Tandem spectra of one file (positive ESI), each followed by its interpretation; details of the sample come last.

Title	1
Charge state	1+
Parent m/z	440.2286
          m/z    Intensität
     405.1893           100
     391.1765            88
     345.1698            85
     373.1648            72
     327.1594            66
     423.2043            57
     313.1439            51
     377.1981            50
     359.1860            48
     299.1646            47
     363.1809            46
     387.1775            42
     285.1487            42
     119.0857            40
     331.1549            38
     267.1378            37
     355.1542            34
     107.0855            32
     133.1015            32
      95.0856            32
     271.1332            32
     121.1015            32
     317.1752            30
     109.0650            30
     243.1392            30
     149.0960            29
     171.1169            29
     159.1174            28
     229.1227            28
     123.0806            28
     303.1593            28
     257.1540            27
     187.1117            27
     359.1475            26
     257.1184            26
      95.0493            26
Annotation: Composition C22H34NO8+; not identified further. RT 481 s.
Peak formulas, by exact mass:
- 391.1765 C21H27O7+ (CH7NO lost)
- 373.1648 C21H25O6+ (CH9NO2 lost)
- 363.1809 C20H27O6+ (C2H7NO2 lost)
- 359.1860 C21H27O5+ (CH7NO3 lost)
- 355.1542 C21H23O5+ (CH11NO3 lost)
- 345.1698 C20H25O5+ (C2H9NO3 lost)
- 331.1549 C19H23O5+ (C3H11NO3 lost)
- 327.1594 C20H23O4+ (C2H11NO4 lost)
- 317.1752 C19H25O4+ (C3H9NO4 lost)
- 313.1439 C19H21O4+ (C3H13NO4 lost)
- 303.1593 C18H23O4+ (C4H11NO4 lost)
- 299.1646 C19H23O3+ (C3H11NO5 lost)
- 257.1540 C17H21O2+ (C5H13NO6 lost)
- 243.1392 C16H19O2+ (C6H15NO6 lost)
- 229.1227 C15H17O2+
- 187.1117 C13H15O+
- 171.1169 C13H15+
- 159.1174 C12H15+
- 149.0960 C10H13O+
- 133.1015 C10H13+
- 123.0806 C8H11O+
- 121.1015 C9H13+
- 119.0857 C9H11+
- 109.0650 C7H9O+
- 107.0855 C8H11+
- 95.0856 C7H11+
- 95.0493 C6H7O+

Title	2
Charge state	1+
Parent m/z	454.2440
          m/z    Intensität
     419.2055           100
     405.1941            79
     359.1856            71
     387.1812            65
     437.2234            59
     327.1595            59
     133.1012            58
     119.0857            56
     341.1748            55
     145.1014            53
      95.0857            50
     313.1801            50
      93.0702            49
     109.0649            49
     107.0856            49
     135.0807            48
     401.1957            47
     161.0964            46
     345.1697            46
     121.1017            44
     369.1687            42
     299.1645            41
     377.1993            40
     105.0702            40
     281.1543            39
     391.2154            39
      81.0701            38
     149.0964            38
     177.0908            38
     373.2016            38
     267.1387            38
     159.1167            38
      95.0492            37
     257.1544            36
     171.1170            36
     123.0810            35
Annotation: C23H36NO8+; most likely C23H32O8 as [M+NH4]+. No structure assigned. Likely class: Prenol lipids. RT 510 s.
Peak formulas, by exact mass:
- 401.1957 C23H29O6+ (2 H2O + NH3 lost)
- 387.1812 C22H27O6+ (CH9NO2 lost)
- 373.2016 C22H29O5+ (CH7NO3 lost)
- 359.1856 C21H27O5+ (C2H9NO3 lost)
- 345.1697 C20H25O5+ (C3H11NO3 lost)
- 341.1748 C21H25O4+ (C2H11NO4 lost)
- 327.1595 C20H23O4+ (C3H13NO4 lost)
- 313.1801 C20H25O3+ (C3H11NO5 lost)
- 257.1544 C17H21O2+ (C6H15NO6 lost)
- 177.0908 C11H13O2+
- 171.1170 C13H15+
- 161.0964 C11H13O+
- 159.1167 C12H15+
- 149.0964 C10H13O+
- 145.1014 C11H13+
- 135.0807 C9H11O+
- 133.1012 C10H13+
- 123.0810 C8H11O+
- 121.1017 C9H13+
- 119.0857 C9H11+
- 109.0649 C7H9O+
- 107.0856 C8H11+
- 105.0702 C8H9+
- 95.0857 C7H11+
- 95.0492 C6H7O+
- 93.0702 C7H9+
- 81.0701 C6H9+

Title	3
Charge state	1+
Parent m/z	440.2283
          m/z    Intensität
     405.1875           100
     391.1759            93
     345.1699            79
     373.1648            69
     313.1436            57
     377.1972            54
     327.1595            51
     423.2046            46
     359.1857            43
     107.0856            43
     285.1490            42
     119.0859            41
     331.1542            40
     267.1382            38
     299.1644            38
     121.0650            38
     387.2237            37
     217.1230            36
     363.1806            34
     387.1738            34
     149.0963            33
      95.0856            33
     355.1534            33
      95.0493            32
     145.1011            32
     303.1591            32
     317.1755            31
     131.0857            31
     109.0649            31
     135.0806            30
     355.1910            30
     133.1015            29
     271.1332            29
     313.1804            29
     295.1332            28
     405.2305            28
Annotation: C22H34NO8+; most likely C22H30O8 as [M+NH4]+. No structure assigned. RT 488 s.
Peak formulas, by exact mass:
- 391.1759 C21H27O7+ (CH7NO lost)
- 377.1972 C21H29O6+ (CH5NO2 lost)
- 373.1648 C21H25O6+ (CH9NO2 lost)
- 363.1806 C20H27O6+ (C2H7NO2 lost)
- 359.1857 C21H27O5+ (CH7NO3 lost)
- 345.1699 C20H25O5+ (C2H9NO3 lost)
- 331.1542 C19H23O5+ (C3H11NO3 lost)
- 327.1595 C20H23O4+ (C2H11NO4 lost)
- 317.1755 C19H25O4+ (C3H9NO4 lost)
- 313.1804 C20H25O3+ (C2H9NO5 lost)
- 313.1436 C19H21O4+ (C3H13NO4 lost)
- 303.1591 C18H23O4+ (C4H11NO4 lost)
- 299.1644 C19H23O3+ (C3H11NO5 lost)
- 295.1332 C19H19O3+ (C3H15NO5 lost)
- 217.1230 C14H17O2+
- 149.0963 C10H13O+
- 145.1011 C11H13+
- 135.0806 C9H11O+
- 133.1015 C10H13+
- 131.0857 C10H11+
- 121.0650 C8H9O+
- 119.0859 C9H11+
- 109.0649 C7H9O+
- 107.0856 C8H11+
- 95.0856 C7H11+
- 95.0493 C6H7O+

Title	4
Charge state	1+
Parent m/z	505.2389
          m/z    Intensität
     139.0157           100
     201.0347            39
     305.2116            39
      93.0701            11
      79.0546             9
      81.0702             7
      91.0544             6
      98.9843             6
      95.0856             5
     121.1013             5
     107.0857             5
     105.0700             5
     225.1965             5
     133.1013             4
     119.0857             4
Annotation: By mass alone: 121.1013 C9H13+, 107.0857 C8H11+, 105.0700 C8H9+, 95.0856 C7H11+, 93.0701 C7H9+, 91.0544 C7H7+, 81.0702 C6H9+, 79.0546 C6H7+. Formula: undetermined. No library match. RT 504 s.

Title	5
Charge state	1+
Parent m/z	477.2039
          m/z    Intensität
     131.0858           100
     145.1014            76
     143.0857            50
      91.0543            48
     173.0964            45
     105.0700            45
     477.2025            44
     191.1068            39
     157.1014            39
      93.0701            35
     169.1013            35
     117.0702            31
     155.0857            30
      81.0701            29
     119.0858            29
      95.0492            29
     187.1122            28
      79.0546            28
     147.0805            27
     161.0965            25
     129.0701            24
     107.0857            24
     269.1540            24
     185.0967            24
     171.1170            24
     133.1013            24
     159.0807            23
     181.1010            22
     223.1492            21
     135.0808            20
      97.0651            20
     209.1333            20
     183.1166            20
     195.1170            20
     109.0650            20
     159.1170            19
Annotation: By mass alone: 171.1170 C13H15+, 169.1013 C13H13+, 159.1170 C12H15+, 157.1014 C12H13+, 155.0857 C12H11+, 145.1014 C11H13+, 143.0857 C11H11+, 135.0808 C9H11O+, 133.1013 C10H13+, 131.0858 C10H11+, 129.0701 C10H9+, 119.0858 C9H11+, 117.0702 C9H9+, 109.0650 C7H9O+, 107.0857 C8H11+, 105.0700 C8H9+, 97.0651 C6H9O+, 95.0492 C6H7O+, 93.0701 C7H9+, 91.0543 C7H7+, 81.0701 C6H9+, 79.0546 C6H7+. Commonly read as 91.0543 (benzyl or tropylium), though other structures fit. Tentative formulas, best first: C25H34O7P+, score 0.39. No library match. RT 506 s.

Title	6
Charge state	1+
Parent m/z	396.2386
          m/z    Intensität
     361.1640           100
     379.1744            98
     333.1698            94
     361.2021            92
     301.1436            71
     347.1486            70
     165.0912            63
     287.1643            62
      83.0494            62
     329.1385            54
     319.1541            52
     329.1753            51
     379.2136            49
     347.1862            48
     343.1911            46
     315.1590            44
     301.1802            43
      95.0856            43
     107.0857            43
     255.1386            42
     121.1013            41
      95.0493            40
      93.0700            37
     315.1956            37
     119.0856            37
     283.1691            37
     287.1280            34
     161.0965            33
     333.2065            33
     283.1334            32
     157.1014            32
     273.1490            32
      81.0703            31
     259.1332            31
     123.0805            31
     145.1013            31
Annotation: C21H34NO6+; most likely C21H30O6 as [M+NH4]+. No structure assigned. RT 487 s.
Peak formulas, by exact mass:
- 361.2021 C21H29O5+ (H2O + NH3 lost)
- 347.1862 C20H27O5+ (CH7NO lost)
- 343.1911 C21H27O4+ (2 H2O + NH3 lost)
- 333.2065 C20H29O4+ (CH5NO2 lost)
- 333.1698 C19H25O5+ (C2H9NO lost)
- 329.1753 C20H25O4+ (CH9NO2 lost)
- 319.1541 C18H23O5+ (C3H11NO lost)
- 315.1956 C20H27O3+ (CH7NO3 lost)
- 315.1590 C19H23O4+ (C2H11NO2 lost)
- 301.1802 C19H25O3+ (C2H9NO3 lost)
- 301.1436 C18H21O4+ (C3H13NO2 lost)
- 287.1643 C18H23O3+ (C3H11NO3 lost)
- 283.1691 C19H23O2+ (C2H11NO4 lost)
- 283.1334 C18H19O3+ (C3H15NO3 lost)
- 165.0912 C10H13O2+
- 161.0965 C11H13O+
- 157.1014 C12H13+
- 145.1013 C11H13+
- 123.0805 C8H11O+
- 121.1013 C9H13+
- 119.0856 C9H11+
- 107.0857 C8H11+
- 95.0856 C7H11+
- 95.0493 C6H7O+
- 93.0700 C7H9+
- 83.0494 C5H7O+
- 81.0703 C6H9+

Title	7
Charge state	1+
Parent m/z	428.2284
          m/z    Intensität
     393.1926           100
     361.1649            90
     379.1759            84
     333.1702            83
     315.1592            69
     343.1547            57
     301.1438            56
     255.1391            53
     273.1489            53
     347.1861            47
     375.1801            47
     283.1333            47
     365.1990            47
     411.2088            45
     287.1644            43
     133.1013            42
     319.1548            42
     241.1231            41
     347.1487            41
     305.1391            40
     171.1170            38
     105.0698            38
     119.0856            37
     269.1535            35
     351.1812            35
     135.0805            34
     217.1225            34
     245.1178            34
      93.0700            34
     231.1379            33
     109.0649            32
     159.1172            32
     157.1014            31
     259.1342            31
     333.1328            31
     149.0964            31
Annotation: C21H34NO8+; most likely C21H30O8 as [M+NH4]+. No structure assigned. RT 470 s.
Peak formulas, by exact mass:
- 379.1759 C20H27O7+ (CH7NO lost)
- 375.1801 C21H27O6+ (2 H2O + NH3 lost)
- 361.1649 C20H25O6+ (CH9NO2 lost)
- 351.1812 C19H27O6+ (C2H7NO2 lost)
- 347.1861 C20H27O5+ (CH7NO3 lost)
- 347.1487 C19H23O6+ (C2H11NO2 lost)
- 343.1547 C20H23O5+ (CH11NO3 lost)
- 333.1702 C19H25O5+ (C2H9NO3 lost)
- 333.1328 C18H21O6+ (C3H13NO2 lost)
- 319.1548 C18H23O5+ (C3H11NO3 lost)
- 315.1592 C19H23O4+ (C2H11NO4 lost)
- 301.1438 C18H21O4+ (C3H13NO4 lost)
- 287.1644 C18H23O3+ (C3H11NO5 lost)
- 283.1333 C18H19O3+ (C3H15NO5 lost)
- 269.1535 C18H21O2+ (C3H13NO6 lost)
- 231.1379 C15H19O2+ (C6H15NO6 lost)
- 217.1225 C14H17O2+
- 171.1170 C13H15+
- 159.1172 C12H15+
- 157.1014 C12H13+
- 149.0964 C10H13O+
- 135.0805 C9H11O+
- 133.1013 C10H13+
- 119.0856 C9H11+
- 109.0649 C7H9O+
- 105.0698 C8H9+
- 93.0700 C7H9+

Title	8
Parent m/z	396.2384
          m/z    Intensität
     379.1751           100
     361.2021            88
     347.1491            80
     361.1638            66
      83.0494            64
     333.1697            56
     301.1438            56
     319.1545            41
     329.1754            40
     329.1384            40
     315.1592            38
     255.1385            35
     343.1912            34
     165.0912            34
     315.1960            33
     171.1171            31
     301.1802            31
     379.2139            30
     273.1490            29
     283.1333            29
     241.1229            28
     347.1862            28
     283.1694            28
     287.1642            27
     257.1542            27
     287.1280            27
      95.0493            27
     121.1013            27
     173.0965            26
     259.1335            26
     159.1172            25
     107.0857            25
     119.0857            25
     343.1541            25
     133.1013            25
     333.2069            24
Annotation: C21H34NO6+; most likely C21H30O6 as [M+NH4]+. No structure assigned. RT 481 s.
Peak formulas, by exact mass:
- 361.2021 C21H29O5+ (H2O + NH3 lost)
- 347.1862 C20H27O5+ (CH7NO lost)
- 343.1912 C21H27O4+ (2 H2O + NH3 lost)
- 333.2069 C20H29O4+ (CH5NO2 lost)
- 333.1697 C19H25O5+ (C2H9NO lost)
- 329.1754 C20H25O4+ (CH9NO2 lost)
- 319.1545 C18H23O5+ (C3H11NO lost)
- 315.1960 C20H27O3+ (CH7NO3 lost)
- 315.1592 C19H23O4+ (C2H11NO2 lost)
- 301.1802 C19H25O3+ (C2H9NO3 lost)
- 301.1438 C18H21O4+ (C3H13NO2 lost)
- 287.1642 C18H23O3+ (C3H11NO3 lost)
- 283.1694 C19H23O2+ (C2H11NO4 lost)
- 283.1333 C18H19O3+ (C3H15NO3 lost)
- 173.0965 C12H13O+
- 171.1171 C13H15+
- 165.0912 C10H13O2+
- 159.1172 C12H15+
- 133.1013 C10H13+
- 121.1013 C9H13+
- 119.0857 C9H11+
- 107.0857 C8H11+
- 95.0493 C6H7O+
- 83.0494 C5H7O+

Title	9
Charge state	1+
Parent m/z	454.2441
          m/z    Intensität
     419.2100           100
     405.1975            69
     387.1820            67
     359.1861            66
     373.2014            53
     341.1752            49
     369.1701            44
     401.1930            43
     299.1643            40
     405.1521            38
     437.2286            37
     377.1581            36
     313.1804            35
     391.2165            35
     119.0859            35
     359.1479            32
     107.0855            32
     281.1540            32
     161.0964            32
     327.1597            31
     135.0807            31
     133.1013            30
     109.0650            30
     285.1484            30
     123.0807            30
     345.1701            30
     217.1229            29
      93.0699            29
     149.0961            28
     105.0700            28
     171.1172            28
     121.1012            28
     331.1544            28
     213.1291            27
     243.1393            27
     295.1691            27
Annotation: C23H36NO8+; most likely C23H32O8 as [M+NH4]+. No structure assigned. Likely class: Prenol lipids. RT 482 s.
Peak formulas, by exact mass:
- 373.2014 C22H29O5+ (CH7NO3 lost)
- 369.1701 C22H25O5+ (CH11NO3 lost)
- 359.1861 C21H27O5+ (C2H9NO3 lost)
- 345.1701 C20H25O5+ (C3H11NO3 lost)
- 341.1752 C21H25O4+ (C2H11NO4 lost)
- 327.1597 C20H23O4+ (C3H13NO4 lost)
- 313.1804 C20H25O3+ (C3H11NO5 lost)
- 295.1691 C20H23O2+ (C3H13NO6 lost)
- 243.1393 C16H19O2+
- 217.1229 C14H17O2+
- 171.1172 C13H15+
- 161.0964 C11H13O+
- 149.0961 C10H13O+
- 135.0807 C9H11O+
- 133.1013 C10H13+
- 123.0807 C8H11O+
- 121.1012 C9H13+
- 119.0859 C9H11+
- 109.0650 C7H9O+
- 107.0855 C8H11+
- 105.0700 C8H9+
- 93.0699 C7H9+

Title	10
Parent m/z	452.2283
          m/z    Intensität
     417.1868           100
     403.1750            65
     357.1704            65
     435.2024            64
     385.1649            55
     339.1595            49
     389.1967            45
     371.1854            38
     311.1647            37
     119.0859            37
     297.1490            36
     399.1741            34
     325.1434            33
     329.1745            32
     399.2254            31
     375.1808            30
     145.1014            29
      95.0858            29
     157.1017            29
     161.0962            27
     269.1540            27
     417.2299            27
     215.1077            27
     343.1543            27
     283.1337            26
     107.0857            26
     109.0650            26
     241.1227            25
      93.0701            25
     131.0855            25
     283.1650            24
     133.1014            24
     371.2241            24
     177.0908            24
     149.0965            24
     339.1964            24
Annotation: Composition C23H34NO8+; not identified further. RT 482 s.
Peak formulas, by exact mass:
- 435.2024 C23H31O8+ (NH3 lost)
- 403.1750 C22H27O7+ (CH7NO lost)
- 399.2254 C20H33NO7+•
- 389.1967 C22H29O6+ (CH5NO2 lost)
- 385.1649 C22H25O6+ (CH9NO2 lost)
- 375.1808 C21H27O6+ (C2H7NO2 lost)
- 371.1854 C22H27O5+ (CH7NO3 lost)
- 357.1704 C21H25O5+ (C2H9NO3 lost)
- 343.1543 C20H23O5+ (C3H11NO3 lost)
- 339.1964 C22H27O3+ (CH7NO5 lost)
- 339.1595 C21H23O4+ (C2H11NO4 lost)
- 329.1745 C20H25O4+ (C3H9NO4 lost)
- 325.1434 C20H21O4+ (C3H13NO4 lost)
- 311.1647 C20H23O3+ (C3H11NO5 lost)
- 269.1540 C18H21O2+ (C5H13NO6 lost)
- 241.1227 C16H17O2+
- 215.1077 C14H15O2+
- 177.0908 C11H13O2+
- 161.0962 C11H13O+
- 157.1017 C12H13+
- 149.0965 C10H13O+
- 145.1014 C11H13+
- 133.1014 C10H13+
- 131.0855 C10H11+
- 119.0859 C9H11+
- 109.0650 C7H9O+
- 107.0857 C8H11+
- 95.0858 C7H11+
- 93.0701 C7H9+

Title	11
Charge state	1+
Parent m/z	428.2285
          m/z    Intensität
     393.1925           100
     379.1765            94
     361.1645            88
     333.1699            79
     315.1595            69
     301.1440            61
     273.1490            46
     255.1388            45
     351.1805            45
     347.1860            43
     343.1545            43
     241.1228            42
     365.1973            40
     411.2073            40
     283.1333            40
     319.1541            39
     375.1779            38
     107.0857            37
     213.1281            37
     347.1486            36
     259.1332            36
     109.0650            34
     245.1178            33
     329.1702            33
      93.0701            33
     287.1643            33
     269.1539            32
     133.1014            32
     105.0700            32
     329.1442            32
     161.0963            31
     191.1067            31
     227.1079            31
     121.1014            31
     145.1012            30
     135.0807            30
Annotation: C21H34NO8+; most likely C21H30O8 as [M+NH4]+. No structure assigned. RT 484 s.
Peak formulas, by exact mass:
- 379.1765 C20H27O7+ (CH7NO lost)
- 365.1973 C20H29O6+ (CH5NO2 lost)
- 361.1645 C20H25O6+ (CH9NO2 lost)
- 351.1805 C19H27O6+ (C2H7NO2 lost)
- 347.1860 C20H27O5+ (CH7NO3 lost)
- 347.1486 C19H23O6+ (C2H11NO2 lost)
- 343.1545 C20H23O5+ (CH11NO3 lost)
- 333.1699 C19H25O5+ (C2H9NO3 lost)
- 319.1541 C18H23O5+ (C3H11NO3 lost)
- 315.1595 C19H23O4+ (C2H11NO4 lost)
- 301.1440 C18H21O4+ (C3H13NO4 lost)
- 287.1643 C18H23O3+ (C3H11NO5 lost)
- 283.1333 C18H19O3+ (C3H15NO5 lost)
- 269.1539 C18H21O2+ (C3H13NO6 lost)
- 227.1079 C15H15O2+
- 213.1281 C15H17O+
- 191.1067 C12H15O2+
- 161.0963 C11H13O+
- 145.1012 C11H13+
- 135.0807 C9H11O+
- 133.1014 C10H13+
- 121.1014 C9H13+
- 109.0650 C7H9O+
- 107.0857 C8H11+
- 105.0700 C8H9+
- 93.0701 C7H9+

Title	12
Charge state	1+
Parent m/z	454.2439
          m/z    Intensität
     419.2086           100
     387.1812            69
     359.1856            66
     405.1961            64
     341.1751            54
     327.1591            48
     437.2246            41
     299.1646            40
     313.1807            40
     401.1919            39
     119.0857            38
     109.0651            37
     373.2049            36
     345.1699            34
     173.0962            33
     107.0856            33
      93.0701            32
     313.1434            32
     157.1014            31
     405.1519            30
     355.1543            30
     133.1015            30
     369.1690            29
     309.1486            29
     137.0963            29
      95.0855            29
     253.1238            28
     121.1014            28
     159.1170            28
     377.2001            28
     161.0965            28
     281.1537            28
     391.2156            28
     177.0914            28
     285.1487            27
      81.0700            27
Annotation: C23H36NO8+; most likely C23H32O8 as [M+NH4]+. No structure assigned. RT 494 s.
Peak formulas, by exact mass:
- 387.1812 C22H27O6+ (CH9NO2 lost)
- 369.1690 C22H25O5+ (CH11NO3 lost)
- 359.1856 C21H27O5+ (C2H9NO3 lost)
- 355.1543 C21H23O5+ (C2H13NO3 lost)
- 345.1699 C20H25O5+ (C3H11NO3 lost)
- 341.1751 C21H25O4+ (C2H11NO4 lost)
- 327.1591 C20H23O4+ (C3H13NO4 lost)
- 313.1807 C20H25O3+ (C3H11NO5 lost)
- 309.1486 C20H21O3+ (C3H15NO5 lost)
- 177.0914 C11H13O2+
- 173.0962 C12H13O+
- 161.0965 C11H13O+
- 159.1170 C12H15+
- 157.1014 C12H13+
- 137.0963 C9H13O+
- 133.1015 C10H13+
- 121.1014 C9H13+
- 119.0857 C9H11+
- 109.0651 C7H9O+
- 107.0856 C8H11+
- 95.0855 C7H11+
- 93.0701 C7H9+
- 81.0700 C6H9+

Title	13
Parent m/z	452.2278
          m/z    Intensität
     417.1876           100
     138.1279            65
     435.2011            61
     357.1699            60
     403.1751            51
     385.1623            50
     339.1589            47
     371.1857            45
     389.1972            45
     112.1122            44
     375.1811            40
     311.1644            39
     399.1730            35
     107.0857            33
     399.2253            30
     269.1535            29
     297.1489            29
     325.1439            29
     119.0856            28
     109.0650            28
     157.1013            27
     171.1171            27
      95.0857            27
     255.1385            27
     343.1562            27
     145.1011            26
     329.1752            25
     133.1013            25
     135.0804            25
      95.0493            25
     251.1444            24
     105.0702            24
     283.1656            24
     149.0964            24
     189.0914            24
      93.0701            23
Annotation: Composition C23H34NO8+; not identified further. RT 473 s.
Peak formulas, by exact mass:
- 435.2011 C23H31O8+ (NH3 lost)
- 403.1751 C22H27O7+ (CH7NO lost)
- 399.2253 C20H33NO7+•
- 389.1972 C22H29O6+ (CH5NO2 lost)
- 375.1811 C21H27O6+ (C2H7NO2 lost)
- 371.1857 C22H27O5+ (CH7NO3 lost)
- 357.1699 C21H25O5+ (C2H9NO3 lost)
- 339.1589 C21H23O4+ (C2H11NO4 lost)
- 329.1752 C20H25O4+ (C3H9NO4 lost)
- 325.1439 C20H21O4+ (C3H13NO4 lost)
- 311.1644 C20H23O3+ (C3H11NO5 lost)
- 269.1535 C18H21O2+ (C5H13NO6 lost)
- 255.1385 C17H19O2+ (C6H15NO6 lost)
- 189.0914 C12H13O2+
- 171.1171 C13H15+
- 157.1013 C12H13+
- 149.0964 C10H13O+
- 145.1011 C11H13+
- 135.0804 C9H11O+
- 133.1013 C10H13+
- 119.0856 C9H11+
- 109.0650 C7H9O+
- 107.0857 C8H11+
- 105.0702 C8H9+
- 95.0857 C7H11+
- 95.0493 C6H7O+
- 93.0701 C7H9+

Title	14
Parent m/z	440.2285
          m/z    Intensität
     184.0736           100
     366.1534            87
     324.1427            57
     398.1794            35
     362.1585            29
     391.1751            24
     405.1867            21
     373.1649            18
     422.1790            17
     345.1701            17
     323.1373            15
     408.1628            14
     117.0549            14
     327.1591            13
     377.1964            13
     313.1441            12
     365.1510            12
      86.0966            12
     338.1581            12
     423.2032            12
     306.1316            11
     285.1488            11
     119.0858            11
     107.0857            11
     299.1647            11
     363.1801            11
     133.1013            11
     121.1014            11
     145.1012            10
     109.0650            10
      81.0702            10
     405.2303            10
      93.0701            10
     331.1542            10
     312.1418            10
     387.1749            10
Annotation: Precursor loses NH3 to 423.2032. By mass alone: 145.1012 C11H13+, 133.1013 C10H13+, 121.1014 C9H13+, 119.0858 C9H11+, 117.0549 C5H9O3+, 109.0650 C7H9O+, 107.0857 C8H11+, 93.0701 C7H9+, 86.0966 C5H12N+, 81.0702 C6H9+. Formula: undetermined. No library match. RT 497 s.

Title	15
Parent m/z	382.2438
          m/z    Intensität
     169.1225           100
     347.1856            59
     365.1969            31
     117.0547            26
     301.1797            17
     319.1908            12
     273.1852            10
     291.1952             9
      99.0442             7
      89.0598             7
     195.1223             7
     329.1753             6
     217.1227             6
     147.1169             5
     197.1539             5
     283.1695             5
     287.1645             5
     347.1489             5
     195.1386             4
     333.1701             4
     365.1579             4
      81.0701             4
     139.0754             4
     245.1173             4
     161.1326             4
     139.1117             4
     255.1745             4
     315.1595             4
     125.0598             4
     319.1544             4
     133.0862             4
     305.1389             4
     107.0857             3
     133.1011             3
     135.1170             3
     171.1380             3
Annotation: Composition C17H36NO8+; not identified further. A better scan would help confirm this. Much of the strong signal is not assigned to this ion. RT 474 s.

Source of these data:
Source given for the study: Ocean Environmental Samples
MS platform: Q Exactive
Sample: method: Q Exactive
Data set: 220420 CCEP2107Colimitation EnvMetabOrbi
